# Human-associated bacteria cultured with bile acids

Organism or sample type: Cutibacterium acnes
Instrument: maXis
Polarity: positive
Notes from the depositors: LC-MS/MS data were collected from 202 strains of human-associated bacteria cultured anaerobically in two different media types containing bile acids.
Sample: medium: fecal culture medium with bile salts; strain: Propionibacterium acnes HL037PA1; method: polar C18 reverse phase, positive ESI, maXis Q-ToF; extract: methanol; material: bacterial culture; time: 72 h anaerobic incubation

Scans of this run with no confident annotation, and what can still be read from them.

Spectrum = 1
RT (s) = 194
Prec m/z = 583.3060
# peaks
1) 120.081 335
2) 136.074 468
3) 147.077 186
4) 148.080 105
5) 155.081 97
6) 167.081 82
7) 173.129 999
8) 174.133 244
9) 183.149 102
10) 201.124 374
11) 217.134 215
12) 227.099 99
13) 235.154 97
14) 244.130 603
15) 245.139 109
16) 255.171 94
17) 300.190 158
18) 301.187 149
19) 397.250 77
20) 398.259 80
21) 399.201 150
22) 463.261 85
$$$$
By mass alone: 120.081 C8H10N+. Possible markers: 120.081 (phenylalanine immonium).

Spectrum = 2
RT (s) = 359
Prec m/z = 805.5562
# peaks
1) 413.264 98 C24H38NaO4+
2) 415.281 999 C24H40NaO4+
3) 416.285 258
4) 433.293 169
$$$$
Best ion formula, uncertain: C48H78NaO8+. Class: Steroids and steroid derivatives.
Structure candidates for C48H78O8 [M+Na]+, most likely first: CC(CCC(=O)OC1CCC2(C)C(C1)CC(O)C1C2CC(O)C2(C)C(C(C)CCC(=O)O)CCC12)C1CCC2C3CCC4CC(O)CCC4(C)C3CC(O)C12C 13%; CC(CCC(=O)OC1CCC2(C)C(C1)CC(O)C1C2CC(O)C2(C)C(C(C)CCC(=O)O)CCC12)C1CCC2C3C(O)CC4CC(O)CCC4(C)C3CCC12C 11%; none of these 76%

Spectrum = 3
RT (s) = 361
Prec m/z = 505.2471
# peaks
1) 139.073 55
2) 140.069 77
3) 157.133 104 C8H17N2O+
4) 167.104 65
5) 176.155 80
6) 226.945 65
7) 356.785 89
8) 384.269 80
9) 423.171 92
10) 429.234 60
11) 431.237 176 C24H35N2O3S+ (CH2N2O2 lost)
12) 432.206 121 C23H32N2O4S+•
13) 435.110 72
14) 435.245 89
15) 436.204 179
16) 437.259 999
17) 438.262 227
18) 439.261 63
19) 441.190 106
20) 449.267 415
21) 465.101 101
22) 467.271 97
$$$$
Tentatively Velusetrag, CC(C)n1c(=O)c(C(=O)NC2CC3CCC(C2)N3CC(O)CN(C)S(C)(=O)=O)cc2ccccc21 (C25H36N4O5S, [M+H]+). This scan alone may not settle the call.
Structure candidates for C25H36N4O5S [M+H]+, most likely first: Velusetrag, CC(C)n1c(=O)c(C(=O)NC2CC3CCC(C2)N3CC(O)CN(C)S(C)(=O)=O)cc2ccccc21 60%; none of these 40%

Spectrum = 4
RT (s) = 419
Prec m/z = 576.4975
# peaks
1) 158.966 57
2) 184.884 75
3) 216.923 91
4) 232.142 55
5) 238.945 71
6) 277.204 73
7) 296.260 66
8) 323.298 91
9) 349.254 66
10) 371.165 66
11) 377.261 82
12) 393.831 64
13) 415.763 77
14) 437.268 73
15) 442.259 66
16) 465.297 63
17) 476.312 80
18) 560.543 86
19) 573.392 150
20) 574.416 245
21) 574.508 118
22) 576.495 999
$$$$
The ion is C34H67NNaO4+. This ion alone may not settle the call.
